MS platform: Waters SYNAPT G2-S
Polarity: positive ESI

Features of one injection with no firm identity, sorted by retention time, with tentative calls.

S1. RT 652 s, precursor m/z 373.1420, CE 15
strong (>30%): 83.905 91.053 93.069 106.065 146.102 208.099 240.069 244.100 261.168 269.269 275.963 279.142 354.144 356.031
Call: Losses from the precursor: C5H7NO3 to 244.100.

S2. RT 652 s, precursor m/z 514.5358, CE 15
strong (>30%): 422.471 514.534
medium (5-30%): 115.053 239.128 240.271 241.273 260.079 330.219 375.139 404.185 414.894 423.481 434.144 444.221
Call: No confident match or formula.

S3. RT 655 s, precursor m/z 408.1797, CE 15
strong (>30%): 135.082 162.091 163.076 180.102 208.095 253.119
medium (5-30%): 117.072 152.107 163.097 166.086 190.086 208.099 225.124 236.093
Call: Ranked ion formulas (unconfirmed): C16H30N3O7S+ (score 0.11, explains 100%).

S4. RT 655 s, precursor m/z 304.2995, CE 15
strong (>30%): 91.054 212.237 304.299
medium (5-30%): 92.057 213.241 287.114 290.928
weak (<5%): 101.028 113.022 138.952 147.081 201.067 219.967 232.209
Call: [M]+ of C21H38N; a weak lead is Benzododecinium, CCCCCCCCCCCC[N+](C)(C)Cc1ccccc1 or something close to it. Likely class: Benzene and substituted derivatives.
Chance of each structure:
  Benzododecinium, CCCCCCCCCCCC[N+](C)(C)Cc1ccccc1 as [M]+ (62%)
  N-benzyltetradecan-1-amine, CCCCCCCCCCCCCCNCc1ccccc1 as [M+H]+ (4%)
  none of these (34%)
Assigned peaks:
  91.054 = C7H7+
  212.237 = C14H30N+ (C7H8 lost)
  304.299 = precursor

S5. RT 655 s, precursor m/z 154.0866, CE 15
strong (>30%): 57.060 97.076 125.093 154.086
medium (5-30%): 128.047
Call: Tentative composition C8H12NO2+. This scan alone may not settle the call. Some main peaks are unassigned, so the spectrum may be mixed.

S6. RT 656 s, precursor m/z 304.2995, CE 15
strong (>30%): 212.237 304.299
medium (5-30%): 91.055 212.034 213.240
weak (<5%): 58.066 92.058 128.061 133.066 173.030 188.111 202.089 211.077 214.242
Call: [M]+ of C21H38N; a weak lead is Benzododecinium, CCCCCCCCCCCC[N+](C)(C)Cc1ccccc1 or something close to it. Likely class: Benzene and substituted derivatives.
Chance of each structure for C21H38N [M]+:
  Benzododecinium, CCCCCCCCCCCC[N+](C)(C)Cc1ccccc1 (62%)
  none of these (38%)
Assigned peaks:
  58.066 = C3H8N+
  91.055 = C7H7+
  212.237 = C14H30N+ (C7H8 lost)
  304.299 = precursor

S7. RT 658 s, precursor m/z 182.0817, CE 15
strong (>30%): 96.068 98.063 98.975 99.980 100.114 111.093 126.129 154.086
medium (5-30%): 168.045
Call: Losses from the precursor: CO to 154.086.

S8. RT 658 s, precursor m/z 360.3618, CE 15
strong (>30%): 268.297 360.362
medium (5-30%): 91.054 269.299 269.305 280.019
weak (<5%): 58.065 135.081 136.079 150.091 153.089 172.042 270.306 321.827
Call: [M]+ of C25H46N; a weak lead is Cetalkonium, CCCCCCCCCCCCCCCC[N+](C)(C)Cc1ccccc1 or something close to it. Likely class: Benzene and substituted derivatives.
Chance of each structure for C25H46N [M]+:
  Cetalkonium, CCCCCCCCCCCCCCCC[N+](C)(C)Cc1ccccc1 (62%)
  none of these (38%)
Assigned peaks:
  58.065 = C3H8N+
  91.054 = C7H7+
  268.297 = C18H38N+ (C7H8 lost)
  360.362 = precursor

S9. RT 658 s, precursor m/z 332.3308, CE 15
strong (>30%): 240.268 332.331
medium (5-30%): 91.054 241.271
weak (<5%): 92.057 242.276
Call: [M]+ of C23H42N: Benzyl-dimethyl-tetradecylammonium, CCCCCCCCCCCCCC[N+](C)(C)Cc1ccccc1, or an isomer much like it. Likely class: Benzene and substituted derivatives. This scan alone may not settle the call.
Chance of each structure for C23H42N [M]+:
  Benzyl-dimethyl-tetradecylammonium, CCCCCCCCCCCCCC[N+](C)(C)Cc1ccccc1 (90%)
  none of these (10%)
Assigned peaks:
  91.054 = C7H7+
  240.268 = C16H34N+ (C7H8 lost)
  332.331 = precursor

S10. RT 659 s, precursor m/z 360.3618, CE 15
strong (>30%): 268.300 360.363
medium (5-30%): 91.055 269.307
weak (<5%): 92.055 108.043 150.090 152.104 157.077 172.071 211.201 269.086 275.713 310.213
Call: [M]+ of C25H46N; a weak lead is Cetalkonium, CCCCCCCCCCCCCCCC[N+](C)(C)Cc1ccccc1 or something close to it.
Chance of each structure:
  Cetalkonium, CCCCCCCCCCCCCCCC[N+](C)(C)Cc1ccccc1 as [M]+ (62%)
  N-benzyloctadecan-1-amine, CCCCCCCCCCCCCCCCCCNCc1ccccc1 as [M+H]+ (3%)
  none of these (35%)
Assigned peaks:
  91.055 = C7H7+
  268.300 = C18H38N+ (C7H8 lost)
  360.363 = precursor

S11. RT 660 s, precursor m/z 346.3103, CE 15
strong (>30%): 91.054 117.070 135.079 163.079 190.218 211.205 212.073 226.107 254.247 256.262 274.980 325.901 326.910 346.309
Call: Ranked ion formulas (unconfirmed): C23H40NO+ (score 0.25, explains 40%). The spectrum may be mixed.

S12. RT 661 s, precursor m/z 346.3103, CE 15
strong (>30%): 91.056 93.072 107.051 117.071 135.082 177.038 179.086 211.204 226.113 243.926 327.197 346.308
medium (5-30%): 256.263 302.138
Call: Not annotated. The spectrum may be mixed.

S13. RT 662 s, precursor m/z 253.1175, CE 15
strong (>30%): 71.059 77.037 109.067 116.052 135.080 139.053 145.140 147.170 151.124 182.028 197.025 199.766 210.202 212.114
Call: By mass alone: 151.124 C9H15N2+, 71.059 C3H7N2+.

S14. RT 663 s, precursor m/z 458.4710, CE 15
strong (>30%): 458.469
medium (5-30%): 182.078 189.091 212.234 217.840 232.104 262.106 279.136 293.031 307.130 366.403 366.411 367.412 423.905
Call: Tentative composition C32H60N+.

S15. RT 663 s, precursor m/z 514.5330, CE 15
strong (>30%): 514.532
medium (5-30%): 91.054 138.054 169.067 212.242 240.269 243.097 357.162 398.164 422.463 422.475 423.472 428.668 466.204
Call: Tentative composition C36H68N+.
